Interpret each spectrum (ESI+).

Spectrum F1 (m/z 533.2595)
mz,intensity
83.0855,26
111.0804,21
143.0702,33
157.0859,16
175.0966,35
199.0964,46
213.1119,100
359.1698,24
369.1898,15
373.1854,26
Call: Best ion formula, uncertain: C25H41O12+. RT = 4.8 min.
Assigned peaks: 373.1854 = C18H29O8+; 369.1898 = C19H29O7+; 359.1698 = C17H27O8+; 213.1119 = C11H17O4+; 199.0964 = C10H15O4+; 175.0966 = C8H15O4+; 157.0859 = C8H13O3+; 143.0702 = C7H11O3+; 111.0804 = C7H11O+; 83.0855 = C6H11+

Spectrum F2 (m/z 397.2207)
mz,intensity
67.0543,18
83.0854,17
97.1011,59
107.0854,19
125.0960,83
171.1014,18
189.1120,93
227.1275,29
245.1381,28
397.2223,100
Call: Best ion formula, uncertain: C21H33O7+. This ion alone may not settle the call. RT = 4.8 min.
Assigned peaks: 397.2223 = C21H33O7+ (precursor); 245.1381 = C12H21O5+; 227.1275 = C12H19O4+; 189.1120 = C9H17O4+; 171.1014 = C9H15O3+; 125.0960 = C8H13O+; 107.0854 = C8H11+; 97.1011 = C7H13+; 83.0854 = C6H11+; 67.0543 = C5H7+

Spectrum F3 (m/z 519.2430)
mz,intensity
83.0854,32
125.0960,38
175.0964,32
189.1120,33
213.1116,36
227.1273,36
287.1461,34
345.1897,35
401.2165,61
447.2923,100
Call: Best ion formula, uncertain: C24H39O12+. RT = 4.8 min.
Assigned peaks: 401.2165 = C20H33O8+; 345.1897 = C17H29O7+; 227.1273 = C12H19O4+; 213.1116 = C11H17O4+; 189.1120 = C9H17O4+; 175.0964 = C8H15O4+; 125.0960 = C8H13O+; 83.0854 = C6H11+

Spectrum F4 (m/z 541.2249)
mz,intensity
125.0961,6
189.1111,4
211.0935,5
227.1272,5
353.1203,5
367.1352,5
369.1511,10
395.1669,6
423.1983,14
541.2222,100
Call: Best ion formula, uncertain: C24H38NaO12+. RT = 4.8 min.
Assigned peaks: 541.2222 = C24H38NaO12+ (precursor); 423.1983 = C20H32NaO8+; 395.1669 = C18H28NaO8+; 369.1511 = C16H26NaO8+; 367.1352 = C16H24NaO8+; 353.1203 = C15H22NaO8+; 227.1272 = C12H19O4+; 211.0935 = C9H16NaO4+; 189.1111 = C9H17O4+; 125.0961 = C8H13O+

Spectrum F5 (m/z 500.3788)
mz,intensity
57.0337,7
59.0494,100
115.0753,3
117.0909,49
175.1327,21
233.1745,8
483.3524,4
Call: Likely PPG (8), CC(O)COC(C)COC(C)COC(C)COC(C)COC(C)COC(C)COC(C)CO (C24H50O9, [M+NH4]+). Likely class: Organooxygen compounds. RT = 4.8 min.
Assigned peaks: 483.3524 = C24H51O9+ loss of NH3; 233.1745 = C12H25O4+; 175.1327 = C9H19O3+; 117.0909 = C6H13O2+; 59.0494 = C3H7O+; 57.0337 = C3H5O+
Chance of each structure for C24H50O9 [M+NH4]+: PPG (8), CC(O)COC(C)COC(C)COC(C)COC(C)COC(C)COC(C)COC(C)CO, p=72%; CC(O)COC(C)COC(C)COC(C)COCC(C)OCC(C)OCC(C)OCC(C)O, p=6%; something else, p=22%

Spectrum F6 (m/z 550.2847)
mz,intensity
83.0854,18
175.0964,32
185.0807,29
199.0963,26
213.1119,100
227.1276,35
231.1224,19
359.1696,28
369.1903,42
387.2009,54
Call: Candidate ion formulas, none certain: C25H44NO12+ (score 0.83, explains 100%). The first would be C25H40O12 as [M+NH4]+. Assuming C25H44NO12+: main product ions: 387.2009 C19H31O8+, 369.1903 C19H29O7+, 359.1696 C17H27O8+, 231.1224 C11H19O5+, 227.1276 C12H19O4+, 213.1119 C11H17O4+, 199.0963 C10H15O4+, 185.0807 C9H13O4+, 175.0964 C8H15O4+, 83.0854 C6H11+. RT = 4.9 min

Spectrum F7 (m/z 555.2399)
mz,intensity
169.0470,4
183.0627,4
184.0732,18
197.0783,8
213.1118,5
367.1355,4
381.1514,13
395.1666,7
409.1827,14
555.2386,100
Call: Neutral losses: C6H10O4 to 409.1827. Candidate ion formulas, none certain: C25H40NaO12+ (score 0.12, explains 96%). RT = 4.9 min

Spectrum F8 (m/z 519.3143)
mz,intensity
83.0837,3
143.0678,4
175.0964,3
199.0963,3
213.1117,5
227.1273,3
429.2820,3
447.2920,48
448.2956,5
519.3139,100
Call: Likely formula C24H48O10 ([M+Na]+, ion C24H48NaO10+). Likely class: Carboxylic acids and derivatives. This scan alone may not settle the call. RT = 4.9 min.
Assigned peaks: 519.3139 = C24H48NaO10+ (precursor); 447.2920 = C21H44NaO8+ loss of C3H4O2; 429.2820 = C21H42NaO7+ loss of C3H6O3; 227.1273 = C12H19O4+; 213.1117 = C11H17O4+; 199.0963 = C10H15O4+; 175.0964 = C8H15O4+; 143.0678 = C5H12NaO3+
Chance of each structure for C24H48O10 [M+Na]+: CCCCCCCOCCOCCOCCOCCOCCOCCOCCOCCC(=O)O, p=32%; CC(O)COC(C)COC(C)COC(C)COC(C)COC(C)COC(C)COCCC(=O)O, p=5%; something else, p=63%

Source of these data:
Source given for the study: built environment
Instrument: Q Exactive
Run details: surface location: stair_handrail; material: metal surface swab; setting: office building; extract: 50% ethanol; method: C18 positive ESI Q Exactive Plus
Dataset: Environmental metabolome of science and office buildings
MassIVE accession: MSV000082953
